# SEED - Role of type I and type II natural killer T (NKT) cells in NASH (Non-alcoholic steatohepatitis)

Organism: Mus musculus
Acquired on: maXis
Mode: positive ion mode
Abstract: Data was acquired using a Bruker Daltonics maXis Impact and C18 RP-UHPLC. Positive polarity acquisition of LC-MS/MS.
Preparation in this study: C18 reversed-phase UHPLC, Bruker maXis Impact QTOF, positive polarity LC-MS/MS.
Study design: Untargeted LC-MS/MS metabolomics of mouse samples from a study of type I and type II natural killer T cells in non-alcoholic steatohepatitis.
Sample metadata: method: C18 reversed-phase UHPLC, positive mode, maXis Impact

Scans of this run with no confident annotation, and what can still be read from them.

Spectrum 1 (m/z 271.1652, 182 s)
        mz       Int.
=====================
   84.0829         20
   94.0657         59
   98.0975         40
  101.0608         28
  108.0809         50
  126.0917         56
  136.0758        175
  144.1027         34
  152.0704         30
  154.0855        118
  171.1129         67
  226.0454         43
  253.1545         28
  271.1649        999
C13H23N2O4+; most likely C13H22N2O4 as [M+H]+. No structure assigned. Estimated probability 0.77.
Annotated peaks: m/z 94.0657 C6H8N+; m/z 98.0975 C6H12N+; m/z 101.0608 C5H9O2+; m/z 108.0809 C7H10N+; m/z 126.0917 C7H12NO+; m/z 136.0758 C8H10NO+; m/z 144.1027 C7H14NO2+; m/z 152.0704 C8H10NO2+; m/z 171.1129 C8H15N2O2+; m/z 253.1545 C13H21N2O3+ (loss of H2O); m/z 271.1649 C13H23N2O4+ (precursor)
Chance of each structure for C13H22N2O4 [M+H]+: O=C(O)CCCCN=CCC=NCCCCC(=O)O (in silico), p=0.10; other, p=0.90

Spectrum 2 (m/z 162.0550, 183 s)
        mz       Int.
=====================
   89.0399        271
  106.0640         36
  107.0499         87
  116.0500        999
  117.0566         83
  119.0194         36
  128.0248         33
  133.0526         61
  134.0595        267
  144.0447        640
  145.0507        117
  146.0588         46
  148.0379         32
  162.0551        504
C9H8NO2+; most likely C9H7NO2 as [M+H]+. No structure assigned. A better scan would help confirm this. Estimated probability 0.93.
Annotated peaks: m/z 107.0499 C7H7O+ (loss of C2HNO); m/z 116.0500 C8H6N+ (loss of CH2O2); m/z 134.0595 C8H8NO+ (loss of CO); m/z 144.0447 C9H6NO+ (loss of H2O); m/z 162.0551 C9H8NO2+ (precursor)
Chance of each structure for C9H7NO2 [M+H]+: 2,4-Quinolinediol, Oc1cc(O)c2ccccc2n1, p=0.19; 2,8-Quinolinediol, O=c1ccc2cccc(O)c2[nH]1, p=0.05; quinoline-2,6-diol, Oc1ccc2nc(O)ccc2c1, p=0.04; 7-hydroxy-1H-quinolin-2-one, O=c1ccc2ccc(O)cc2[nH]1, p=0.03; other, p=0.69

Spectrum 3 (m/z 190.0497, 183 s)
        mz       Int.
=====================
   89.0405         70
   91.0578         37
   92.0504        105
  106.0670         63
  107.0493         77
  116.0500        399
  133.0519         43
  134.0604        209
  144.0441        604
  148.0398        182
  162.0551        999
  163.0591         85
[M+H]+ of C10H7NO3, probably Kynurenic acid, O=C(O)c1cc(=O)c2ccccc2[nH]1. Estimated probability 0.77.
Annotated peaks: m/z 92.0504 C6H6N+ (loss of C4H2O3); m/z 107.0493 C7H7O+ (loss of C3HNO2); m/z 116.0500 C8H6N+ (loss of C2H2O3); m/z 134.0604 C8H8NO+ (loss of C2O2); m/z 144.0441 C9H6NO+ (loss of CH2O2); m/z 148.0398 C8H6NO2+ (loss of C2H2O); m/z 162.0551 C9H8NO2+ (loss of CO)
Chance of each structure for C10H7NO3 [M+H]+: Kynurenic acid, O=C(O)c1cc(=O)c2ccccc2[nH]1, p=0.77; 8-hydroxy-2-quinolinecarboxylic acid, O=C(O)c1ccc2cccc(O)c2n1, p=0.05; other, p=0.18

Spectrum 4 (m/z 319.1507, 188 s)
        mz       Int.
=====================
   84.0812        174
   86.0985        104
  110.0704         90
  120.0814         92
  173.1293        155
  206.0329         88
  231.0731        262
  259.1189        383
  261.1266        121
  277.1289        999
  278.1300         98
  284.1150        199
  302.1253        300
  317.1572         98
Tentative composition C14H19N6O3+. A better scan would help confirm this.

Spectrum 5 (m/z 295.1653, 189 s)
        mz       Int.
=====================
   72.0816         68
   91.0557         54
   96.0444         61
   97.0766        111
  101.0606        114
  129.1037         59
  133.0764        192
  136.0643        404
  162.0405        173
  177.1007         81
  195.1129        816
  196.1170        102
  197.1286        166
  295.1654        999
Tentative composition C15H23N2O4+. Estimated probability 0.80.
Annotated peaks: m/z 72.0816 C4H10N+; m/z 96.0444 C5H6NO+; m/z 97.0766 C5H9N2+; m/z 101.0606 C5H9O2+; m/z 133.0764 C8H9N2+; m/z 136.0643 C7H8N2O+•; m/z 195.1129 C10H15N2O2+; m/z 197.1286 C10H17N2O2+ (loss of C5H6O2); m/z 295.1654 C15H23N2O4+ (precursor)

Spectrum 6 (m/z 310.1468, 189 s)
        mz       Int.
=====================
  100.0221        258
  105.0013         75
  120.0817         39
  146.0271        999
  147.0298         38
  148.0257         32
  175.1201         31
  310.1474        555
C16H24NO3S+; most likely C16H23NO3S as [M+H]+. No structure assigned. A better scan would help confirm this. Estimated probability 0.70.
Annotated peaks: m/z 100.0221 C4H6NS+; m/z 105.0013 C3H5O2S+; m/z 146.0271 C5H8NO2S+; m/z 310.1474 C16H24NO3S+ (precursor)
Chance of each structure for C16H23NO3S [M+H]+: CCC(C)(C)c1ccc(OCC2NC(C(=O)O)CS2)cc1, p=0.21; Cc1ccc(C(C)(C)C)c(OCC2NC(C(=O)O)CS2)c1, p=0.04; other, p=0.75

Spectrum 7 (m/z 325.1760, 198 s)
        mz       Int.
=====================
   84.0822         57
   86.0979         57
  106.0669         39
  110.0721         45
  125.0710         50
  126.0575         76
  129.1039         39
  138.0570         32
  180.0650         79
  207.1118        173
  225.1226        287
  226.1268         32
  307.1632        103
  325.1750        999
C16H25N2O5+; most likely C16H24N2O5 as [M+H]+. No structure assigned.

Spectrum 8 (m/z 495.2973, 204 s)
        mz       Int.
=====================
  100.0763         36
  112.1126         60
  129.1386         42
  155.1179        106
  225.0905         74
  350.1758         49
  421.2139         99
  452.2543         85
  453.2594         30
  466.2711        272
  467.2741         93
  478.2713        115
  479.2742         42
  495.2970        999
C28H39N4O4+; most likely C28H38N4O4 as [M+H]+. No structure assigned. Estimated probability 0.77.
Annotated peaks: m/z 100.0763 C5H10NO+; m/z 112.1126 C7H14N+; m/z 129.1386 C7H17N2+; m/z 155.1179 C8H15N2O+; m/z 225.0905 C15H13O2+; m/z 350.1758 C22H24NO3+; m/z 421.2139 C25H29N2O4+ (loss of C3H10N2); m/z 452.2543 C26H34N3O4+ (loss of C2H5N); m/z 466.2711 C27H36N3O4+ (loss of CH3N); m/z 478.2713 C28H36N3O4+ (loss of NH3); m/z 495.2970 C28H39N4O4+ (precursor)
Chance of each structure for C28H38N4O4 [M+H]+: O=C1CC2NCCCNCCCCN(CCCN1)C(=O)CCc1ccc(O)c(c1)Oc1ccc2cc1 (in silico), p=0.17; other, p=0.83

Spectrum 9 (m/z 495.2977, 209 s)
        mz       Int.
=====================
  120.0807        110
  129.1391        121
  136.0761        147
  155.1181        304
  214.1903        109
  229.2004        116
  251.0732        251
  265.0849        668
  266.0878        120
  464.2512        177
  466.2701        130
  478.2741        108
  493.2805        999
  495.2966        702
Tentative composition C28H39N4O4+. A better scan would help confirm this.

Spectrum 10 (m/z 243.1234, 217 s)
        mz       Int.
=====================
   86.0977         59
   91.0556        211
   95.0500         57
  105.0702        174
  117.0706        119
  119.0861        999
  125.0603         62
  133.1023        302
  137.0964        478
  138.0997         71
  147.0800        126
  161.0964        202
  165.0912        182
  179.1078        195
C12H19O5+; most likely C12H18O5 as [M+H]+. No structure assigned. Estimated probability 0.86.
Annotated peaks: m/z 95.0500 C6H7O+; m/z 105.0702 C8H9+; m/z 117.0706 C9H9+; m/z 119.0861 C9H11+; m/z 125.0603 C7H9O2+; m/z 133.1023 C10H13+; m/z 137.0964 C9H13O+; m/z 147.0800 C10H11O+ (loss of C2H8O4); m/z 161.0964 C11H13O+ (loss of CH6O4); m/z 165.0912 C10H13O2+ (loss of C2H6O3); m/z 179.1078 C11H15O2+ (loss of CH2O2 + H2O)

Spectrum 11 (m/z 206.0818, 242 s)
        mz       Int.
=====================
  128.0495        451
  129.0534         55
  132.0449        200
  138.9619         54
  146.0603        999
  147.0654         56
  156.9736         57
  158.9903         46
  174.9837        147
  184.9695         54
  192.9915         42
[M+H]+ of C11H11NO3; best candidate, uncertain: Methyl oxindole-3-acetate, COC(=O)CC1C(=O)Nc2ccccc21. Estimated probability 0.69.
Annotated peaks: m/z 128.0495 C9H6N+ (loss of C2H6O3); m/z 132.0449 C8H6NO+ (loss of C3H6O2); m/z 146.0603 C9H8NO+ (loss of C2H4O2)
Chance of each structure for C11H11NO3 [M+H]+: Methyl oxindole-3-acetate, COC(=O)CC1C(=O)Nc2ccccc21, p=0.69; 2-(4-oxo-2,3-dihydro-1H-quinolin-2-yl)acetic acid, O=C(O)CC1CC(=O)c2ccccc2N1, p=0.04; other, p=0.27

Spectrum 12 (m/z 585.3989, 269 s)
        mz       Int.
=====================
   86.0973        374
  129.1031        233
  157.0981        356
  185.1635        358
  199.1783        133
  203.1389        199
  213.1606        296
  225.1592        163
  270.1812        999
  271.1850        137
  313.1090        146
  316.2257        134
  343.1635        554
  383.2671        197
No confident formula. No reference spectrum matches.

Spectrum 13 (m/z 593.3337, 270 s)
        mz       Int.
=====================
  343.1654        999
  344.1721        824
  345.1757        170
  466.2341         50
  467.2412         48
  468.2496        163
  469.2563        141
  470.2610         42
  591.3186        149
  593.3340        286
C33H45N4O6+; most likely C33H44N4O6 as [M+H]+. No structure assigned. Estimated probability 0.88.
Annotated peaks: m/z 343.1654 C19H23N2O4+; m/z 466.2341 C26H32N3O5+; m/z 468.2496 C26H34N3O5+; m/z 469.2563 C26H35N3O5+•; m/z 593.3340 C33H45N4O6+ (precursor)
Chance of each structure for C33H44N4O6 [M+H]+: CCC1=C(C)C(=O)NC1CC1=NC(=Cc2[nH]c(CC3NC(=O)C(CC)C3C)c(C)c2CCC(=O)O)C(CCC(=O)O)=C1C (in silico), p=0.12; CCC=C(C)C(Cc1[nH]c(C=C2N=C(CC3NC(=O)C(C)=C3CC)C(C)=C2CCC(=O)O)c(CCC(=O)O)c1C)NC=O, p=0.04; other, p=0.84

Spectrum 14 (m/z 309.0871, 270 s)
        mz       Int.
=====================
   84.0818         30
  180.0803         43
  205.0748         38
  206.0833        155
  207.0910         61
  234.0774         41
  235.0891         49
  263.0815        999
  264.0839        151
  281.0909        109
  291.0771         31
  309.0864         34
Tentative composition C17H13N2O4+. The call may need more than this one scan. Estimated probability 0.83.
Annotated peaks: m/z 180.0803 C13H10N+; m/z 206.0833 C14H10N2+•; m/z 263.0815 C16H11N2O2+ (loss of CH2O2); m/z 309.0864 C17H13N2O4+ (precursor)
Chance of each structure for C17H12N2O4 [M+H]+: Flazin, O=C(O)c1cc2c([nH]c3ccccc32)c(-c2ccc(CO)o2)n1, p=0.31; Chaetominedione, O=c1[nH]c(=O)c(-c2ccc(CO)o2)c2[nH]c3ccccc3cc1-2, p=0.06; O=C(O)CN1C(=O)c2ccccc2N2C(=O)c3ccccc3C12, p=0.03; other, p=0.60

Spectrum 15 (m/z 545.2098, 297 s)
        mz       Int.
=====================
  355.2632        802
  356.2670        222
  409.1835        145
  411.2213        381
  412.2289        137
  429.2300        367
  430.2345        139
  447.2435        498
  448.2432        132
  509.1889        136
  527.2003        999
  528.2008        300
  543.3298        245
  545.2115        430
Precursor loses H2O to 527.2003, 2 H2O to 509.1889. Tentative formulas, best first: C23H37N4O7S2+ (score 0.17, explains 79%). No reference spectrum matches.

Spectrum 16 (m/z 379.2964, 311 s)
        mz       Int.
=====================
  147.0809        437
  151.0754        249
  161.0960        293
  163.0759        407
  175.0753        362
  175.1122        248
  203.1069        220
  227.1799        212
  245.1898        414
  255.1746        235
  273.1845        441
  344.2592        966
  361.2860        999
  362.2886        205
C22H39N2O3+; most likely C22H38N2O3 as [M+H]+. No structure assigned. Estimated probability 0.77.
Annotated peaks: m/z 147.0809 C10H11O+; m/z 151.0754 C9H11O2+; m/z 161.0960 C11H13O+; m/z 163.0759 C10H11O2+; m/z 175.0753 C11H11O2+; m/z 175.1122 C12H15O+; m/z 203.1069 C13H15O2+; m/z 245.1898 C17H25O+; m/z 344.2592 C22H34NO2+ (loss of H2O + NH3); m/z 361.2860 C22H37N2O2+ (loss of H2O)

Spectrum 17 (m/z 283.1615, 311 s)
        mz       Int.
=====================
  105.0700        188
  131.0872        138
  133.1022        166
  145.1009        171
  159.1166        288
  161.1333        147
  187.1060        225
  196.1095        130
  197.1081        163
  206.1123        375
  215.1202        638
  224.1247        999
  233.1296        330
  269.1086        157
No confident formula. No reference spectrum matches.

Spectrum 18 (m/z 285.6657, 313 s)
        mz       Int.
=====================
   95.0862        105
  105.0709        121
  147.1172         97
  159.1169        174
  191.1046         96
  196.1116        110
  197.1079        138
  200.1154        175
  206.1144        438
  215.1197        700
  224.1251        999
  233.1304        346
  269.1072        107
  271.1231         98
No confident formula. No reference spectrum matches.

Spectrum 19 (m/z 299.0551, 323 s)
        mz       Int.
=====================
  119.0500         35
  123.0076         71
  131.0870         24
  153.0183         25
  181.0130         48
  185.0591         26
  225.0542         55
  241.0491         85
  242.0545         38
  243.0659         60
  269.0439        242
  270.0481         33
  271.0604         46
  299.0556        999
Composition C16H11O6+; not identified further. Estimated probability 1.00.
Annotated peaks: m/z 119.0500 C8H7O+; m/z 153.0183 C7H5O4+; m/z 181.0130 C8H5O5+; m/z 185.0591 C12H9O2+; m/z 225.0542 C14H9O3+ (loss of C2H2O3); m/z 241.0491 C14H9O4+ (loss of C2H2O2); m/z 243.0659 C14H11O4+ (loss of C2O2); m/z 271.0604 C15H11O5+ (loss of CO); m/z 299.0556 C16H11O6+ (precursor)

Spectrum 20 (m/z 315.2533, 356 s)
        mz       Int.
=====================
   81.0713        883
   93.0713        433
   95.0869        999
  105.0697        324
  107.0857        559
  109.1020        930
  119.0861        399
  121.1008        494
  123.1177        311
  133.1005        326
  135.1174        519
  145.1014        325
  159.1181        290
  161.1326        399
C18H35O4+; most likely C18H34O4 as [M+H]+. No structure assigned.

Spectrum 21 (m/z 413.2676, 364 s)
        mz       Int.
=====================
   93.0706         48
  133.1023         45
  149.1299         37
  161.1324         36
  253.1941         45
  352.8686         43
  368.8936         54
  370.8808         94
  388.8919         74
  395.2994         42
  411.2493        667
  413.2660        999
Tentative composition C24H38NaO4+. A better scan would help confirm this.

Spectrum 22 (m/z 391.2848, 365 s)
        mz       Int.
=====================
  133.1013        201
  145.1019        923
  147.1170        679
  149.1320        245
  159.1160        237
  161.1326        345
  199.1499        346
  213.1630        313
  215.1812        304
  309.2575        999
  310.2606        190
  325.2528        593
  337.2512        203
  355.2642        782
[M+H]+ of C24H38O4; best candidate, uncertain: 12-Ketolithocholic acid, CC(CCC(=O)O)C1CCC2C3CCC4CC(O)CCC4(C)C3CC(=O)C12C. Likely class: Steroids and steroid derivatives. Estimated probability 0.54.
Annotated peaks: m/z 133.1013 C10H13+; m/z 145.1019 C11H13+; m/z 147.1170 C11H15+; m/z 149.1320 C11H17+; m/z 161.1326 C12H17+; m/z 309.2575 C23H33+ (loss of CH6O4); m/z 325.2528 C23H33O+ (loss of CH6O3); m/z 355.2642 C24H35O2+ (loss of 2 H2O)
Chance of each structure for C24H38O4 [M+H]+: 12-Ketolithocholic acid, CC(CCC(=O)O)C1CCC2C3CCC4CC(O)CCC4(C)C3CC(=O)C12C, p=0.54; CC(CC(O)C(=O)O)C1CCC2C3CCC4CCCCC4(C)C3CC(=O)C12C, p=0.05; 7beta-Hydroxy-12-oxo-5beta-cholan-24-oic Acid, CC(CCC(=O)O)C1CCC2C3C(O)CC4CCCCC4(C)C3CC(=O)C12C, p=0.04; other, p=0.37

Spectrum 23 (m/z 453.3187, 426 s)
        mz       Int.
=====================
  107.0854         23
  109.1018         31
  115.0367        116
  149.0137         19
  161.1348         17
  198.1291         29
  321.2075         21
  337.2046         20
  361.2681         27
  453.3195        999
C24H46NaO6+; most likely C24H46O6 as [M+Na]+. No structure assigned. Estimated probability 0.89.
Annotated peaks: m/z 107.0854 C8H11+; m/z 109.1018 C8H13+; m/z 115.0367 C3H8NaO3+; m/z 453.3195 C24H46NaO6+ (precursor)

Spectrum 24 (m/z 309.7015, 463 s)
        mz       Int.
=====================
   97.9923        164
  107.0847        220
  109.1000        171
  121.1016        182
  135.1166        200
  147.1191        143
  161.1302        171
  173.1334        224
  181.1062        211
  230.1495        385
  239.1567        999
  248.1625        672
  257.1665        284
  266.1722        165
No confident formula. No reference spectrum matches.

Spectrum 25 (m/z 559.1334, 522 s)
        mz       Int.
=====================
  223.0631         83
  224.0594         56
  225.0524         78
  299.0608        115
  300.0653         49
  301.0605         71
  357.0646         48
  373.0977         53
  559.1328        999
Reads as siloxane background ion. A better scan would help confirm this. Estimated probability 0.93.

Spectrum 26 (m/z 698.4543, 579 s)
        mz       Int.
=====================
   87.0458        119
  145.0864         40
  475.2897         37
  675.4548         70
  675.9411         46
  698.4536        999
Reads as siloxane background ion. A better scan would help confirm this. Estimated probability 0.93.

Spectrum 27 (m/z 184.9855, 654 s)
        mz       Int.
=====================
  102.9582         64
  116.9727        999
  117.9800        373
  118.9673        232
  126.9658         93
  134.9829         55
Reads as inorganic or metal-containing ion. Estimated probability 0.80.

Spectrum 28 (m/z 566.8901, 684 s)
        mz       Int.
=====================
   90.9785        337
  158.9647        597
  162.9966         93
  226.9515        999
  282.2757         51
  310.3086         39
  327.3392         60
Reads as inorganic or metal-containing ion. Estimated probability 0.80.

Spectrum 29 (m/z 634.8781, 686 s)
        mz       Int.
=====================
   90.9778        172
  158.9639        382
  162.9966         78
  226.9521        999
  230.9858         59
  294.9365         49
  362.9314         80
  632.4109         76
Reads as inorganic or metal-containing ion. Estimated probability 0.80.
